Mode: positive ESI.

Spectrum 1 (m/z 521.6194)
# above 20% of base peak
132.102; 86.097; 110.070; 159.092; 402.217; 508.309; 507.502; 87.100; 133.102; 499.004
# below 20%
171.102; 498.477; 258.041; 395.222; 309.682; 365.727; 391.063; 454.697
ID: Low-mass fragments fit 132.102 C6H14NO2+, 86.097 C5H12N+. Retention 3.4 min.

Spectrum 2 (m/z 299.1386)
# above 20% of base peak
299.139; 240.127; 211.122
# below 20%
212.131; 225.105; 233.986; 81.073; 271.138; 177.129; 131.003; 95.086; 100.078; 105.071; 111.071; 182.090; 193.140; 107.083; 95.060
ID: Best ion formula, uncertain: C17H19N2O3+. Retention 3.4 min.

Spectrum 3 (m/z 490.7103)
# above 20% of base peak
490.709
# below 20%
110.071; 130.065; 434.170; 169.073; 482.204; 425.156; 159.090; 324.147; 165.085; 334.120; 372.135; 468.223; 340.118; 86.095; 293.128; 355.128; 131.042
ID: Low-mass fragments fit 130.065 C9H8N+, 110.071 C5H8N3+. Retention 3.5 min.

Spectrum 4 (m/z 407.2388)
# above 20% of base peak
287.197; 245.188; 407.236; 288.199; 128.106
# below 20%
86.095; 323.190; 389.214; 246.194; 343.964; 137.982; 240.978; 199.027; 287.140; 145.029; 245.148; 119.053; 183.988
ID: Low-mass fragments fit 128.106 C7H14NO+. Retention 3.5 min.

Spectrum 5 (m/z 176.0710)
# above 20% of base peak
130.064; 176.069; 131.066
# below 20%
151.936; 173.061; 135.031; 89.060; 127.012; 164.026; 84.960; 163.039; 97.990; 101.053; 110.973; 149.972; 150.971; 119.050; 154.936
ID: Likely formula C10H9NO2 ([M+H]+, ion C10H10NO2+). This scan alone may not settle the call. Estimated probability 0.89. Retention 3.5 min.
Peak formulas, by exact mass: 130.064 C9H8N+ (CH2O2 lost) | 176.069 C10H10NO2+ (precursor)
Candidates for C10H9NO2 [M+H]+, with the chance of each: Indole-3-acetic acid, O=C(O)Cc1c[nH]c2ccccc12, p=0.23 | 3,4-dihydroisoquinoline-3-carboxylic acid, O=C(O)C1Cc2ccccc2C=N1, p=0.03 | other, p=0.74

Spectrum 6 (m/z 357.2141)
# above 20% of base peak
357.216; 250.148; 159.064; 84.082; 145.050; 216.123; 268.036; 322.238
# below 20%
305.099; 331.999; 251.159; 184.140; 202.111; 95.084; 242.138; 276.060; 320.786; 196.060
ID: Not annotated. Retention 3.5 min.

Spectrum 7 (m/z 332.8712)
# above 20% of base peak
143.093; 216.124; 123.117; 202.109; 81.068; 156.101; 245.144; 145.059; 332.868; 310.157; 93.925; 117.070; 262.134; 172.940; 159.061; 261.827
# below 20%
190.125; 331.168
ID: Best ion formula, uncertain: C12H4BrClKO2+. Much of the strong signal is not assigned to this ion. Retention 3.6 min.

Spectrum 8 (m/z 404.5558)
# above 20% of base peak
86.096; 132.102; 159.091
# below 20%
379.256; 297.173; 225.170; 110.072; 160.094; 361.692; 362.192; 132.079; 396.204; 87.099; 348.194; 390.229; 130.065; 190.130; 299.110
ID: Low-mass fragments fit 159.091 C10H11N2+, 132.102 C6H14NO2+, 86.096 C5H12N+. Retention 3.6 min.

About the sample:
Organism or sample type: Homo sapiens
Acquired on: maXis 4G
Preparation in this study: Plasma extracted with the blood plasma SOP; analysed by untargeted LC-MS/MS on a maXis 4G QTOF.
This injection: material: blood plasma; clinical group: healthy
Title: Nobel twin study blood plasma
Keywords: blood, serum, twins, NAFLD, Cirrhosis
Accession: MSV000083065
